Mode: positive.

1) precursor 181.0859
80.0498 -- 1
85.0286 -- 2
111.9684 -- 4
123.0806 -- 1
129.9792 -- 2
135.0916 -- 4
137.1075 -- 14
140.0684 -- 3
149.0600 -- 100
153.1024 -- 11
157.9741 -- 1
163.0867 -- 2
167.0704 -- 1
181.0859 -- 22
Ion C10H13O3+, likely [M+H]+ of C10H12O3; structure open. (p = 0.71). It comes off at 124 s.
Assigned peaks: 181.0859: precursor; 149.0600: C9H9O2+ (loss of CH4O)

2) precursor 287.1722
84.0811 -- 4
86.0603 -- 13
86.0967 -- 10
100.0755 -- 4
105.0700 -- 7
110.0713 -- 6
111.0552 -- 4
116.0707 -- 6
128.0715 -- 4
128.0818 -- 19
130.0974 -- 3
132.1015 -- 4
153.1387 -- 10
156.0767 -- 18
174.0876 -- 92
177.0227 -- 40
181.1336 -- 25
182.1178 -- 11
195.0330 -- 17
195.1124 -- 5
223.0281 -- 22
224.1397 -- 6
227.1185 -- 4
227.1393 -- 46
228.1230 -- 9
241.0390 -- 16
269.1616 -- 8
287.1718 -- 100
Ion C12H23N4O4+, likely [M+H]+ of C12H22N4O4; structure open. A better scan would help confirm this. (p = 0.85). It comes off at 129 s.
Assigned peaks: 287.1718: precursor; 269.1616: C12H21N4O3+ (loss of H2O); 228.1230: C11H18NO4+ (loss of CH5N3); 227.1393: C11H19N2O3+ (loss of CH4N2O); 224.1397: C11H18N3O2+ (loss of CH5NO2); 195.1124: C10H15N2O2+ (loss of C2H8N2O2); 182.1178: C10H16NO2+ (loss of C2H7N3O2); 181.1336: C10H17N2O+ (loss of C2H6N2O3); 174.0876: C6H12N3O3+ (loss of C6H11NO); 156.0767: C6H10N3O2+ (loss of C6H13NO2); 153.1387: C9H17N2+ (loss of C3H6N2O4); 132.1015: C6H14NO2+ (loss of C6H9N3O2); 128.0818: C5H10N3O+ (loss of C7H13NO3); 128.0715: C6H10NO2+ (loss of C6H13N3O2); 116.0707: C5H10NO2+ (loss of C7H13N3O2); 110.0713: C5H8N3+ (loss of C7H15NO4); 105.0700: C8H9+ (loss of C4H14N4O4); 100.0755: C5H10NO+ (loss of C7H13N3O3); 86.0967: C5H12N+; 86.0603: C4H8NO+; 84.0811: C5H10N+

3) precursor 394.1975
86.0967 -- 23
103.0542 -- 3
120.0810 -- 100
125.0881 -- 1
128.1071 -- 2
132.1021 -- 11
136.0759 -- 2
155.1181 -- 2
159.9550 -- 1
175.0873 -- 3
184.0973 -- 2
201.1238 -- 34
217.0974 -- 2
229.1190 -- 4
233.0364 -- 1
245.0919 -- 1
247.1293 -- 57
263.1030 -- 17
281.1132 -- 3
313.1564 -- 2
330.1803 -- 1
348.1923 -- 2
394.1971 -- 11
Ion C19H28N3O6+, likely [M+H]+ of C19H27N3O6; structure open. (p = 0.96). It comes off at 137 s.
Assigned peaks: 394.1971: precursor; 263.1030: C13H15N2O4+ (loss of C6H13NO2); 247.1293: C10H19N2O5+ (loss of C9H9NO); 201.1238: C9H17N2O3+ (loss of C10H11NO3); 132.1021: C6H14NO2+; 120.0810: C8H10N+; 86.0967: C5H12N+
Structure candidates for C19H27N3O6 [M+H]+, most likely first: Phe-Asp-Ile, CCC(C)C(NC(=O)C(CC(=O)O)NC(=O)C(N)Cc1ccccc1)C(=O)O, p=0.19; Phe-Asp-Leu, CC(C)CC(NC(=O)C(CC(=O)O)NC(=O)C(N)Cc1ccccc1)C(=O)O, p=0.13; something else, p=0.68

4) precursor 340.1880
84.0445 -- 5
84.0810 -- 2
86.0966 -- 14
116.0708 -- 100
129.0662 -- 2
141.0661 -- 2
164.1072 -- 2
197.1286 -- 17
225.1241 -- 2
[M+H]+ of C16H25N3O5; a weak lead is CCC(C)C(NC(=O)C1CCC(=O)N1)C(=O)N1CCCC1C(=O)O or something close to it. (p = 0.59). It comes off at 139 s.
Assigned peaks: 197.1286: C10H17N2O2+ (loss of C6H9NO3); 116.0708: C5H10NO2+; 86.0966: C5H12N+; 84.0445: C4H6NO+
Structure candidates for C16H25N3O5 [M+H]+, most likely first: CCC(C)C(NC(=O)C1CCC(=O)N1)C(=O)N1CCCC1C(=O)O, p=0.59; CC(C)CC(NC(=O)C1CCC(=O)N1)C(=O)N1CCCC1C(=O)O, p=0.11; something else, p=0.30

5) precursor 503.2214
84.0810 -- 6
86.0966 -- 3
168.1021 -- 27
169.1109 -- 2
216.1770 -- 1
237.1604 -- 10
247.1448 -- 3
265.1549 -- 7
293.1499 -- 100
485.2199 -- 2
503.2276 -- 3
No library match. Formula candidates: C26H35N2O6S+ 0.13. By mass alone: 84.0810 C5H10N+. It comes off at 153 s.

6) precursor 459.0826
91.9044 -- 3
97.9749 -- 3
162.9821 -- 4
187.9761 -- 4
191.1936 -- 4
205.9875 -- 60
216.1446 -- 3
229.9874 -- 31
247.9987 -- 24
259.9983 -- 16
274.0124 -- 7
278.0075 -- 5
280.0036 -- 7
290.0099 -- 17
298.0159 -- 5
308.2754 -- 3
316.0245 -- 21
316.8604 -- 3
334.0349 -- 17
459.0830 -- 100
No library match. Formula candidates: C19H20N2NaO8S+ 0.15. It comes off at 172 s.

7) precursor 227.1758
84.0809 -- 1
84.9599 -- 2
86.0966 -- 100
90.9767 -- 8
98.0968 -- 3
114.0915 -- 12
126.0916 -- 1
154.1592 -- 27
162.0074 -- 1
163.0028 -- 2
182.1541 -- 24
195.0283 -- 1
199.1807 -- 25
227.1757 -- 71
[M+H]+ of C12H22N2O2; a weak lead is Cyclo(L-leucyl-leucyl), CC(C)CC1NC(=O)C(CC(C)C)NC1=O or something close to it. Likely class: Carboxylic acids and derivatives. (p = 0.50). It comes off at 174 s.
Assigned peaks: 227.1757: precursor; 199.1807: C11H23N2O+ (loss of CO); 182.1541: C11H20NO+ (loss of CH3NO); 154.1592: C10H20N+ (loss of C2H3NO2); 114.0915: C6H12NO+ (loss of C6H11NO); 86.0966: C5H12N+ (loss of C7H11NO2)
Structure candidates for C12H22N2O2 [M+H]+, most likely first: Cyclo(L-leucyl-leucyl), CC(C)CC1NC(=O)C(CC(C)C)NC1=O, p=0.50; Cyclo-(Leu-Ile), CCC(C)C1N=C(O)C(CC(C)C)N=C1O, p=0.04; something else, p=0.46

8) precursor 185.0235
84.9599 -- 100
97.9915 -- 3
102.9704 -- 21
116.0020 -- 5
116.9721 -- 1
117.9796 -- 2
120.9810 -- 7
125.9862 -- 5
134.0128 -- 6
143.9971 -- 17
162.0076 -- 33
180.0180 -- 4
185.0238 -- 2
Likely calcium adduct ion: CaC5H9N2O3+. (p = 0.93). It comes off at 236 s.

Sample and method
Organism or sample type: Bacillus subtilis
Acquired on: Q Exactive
Data set: Bacillus-Fungus interaction IV
Keywords: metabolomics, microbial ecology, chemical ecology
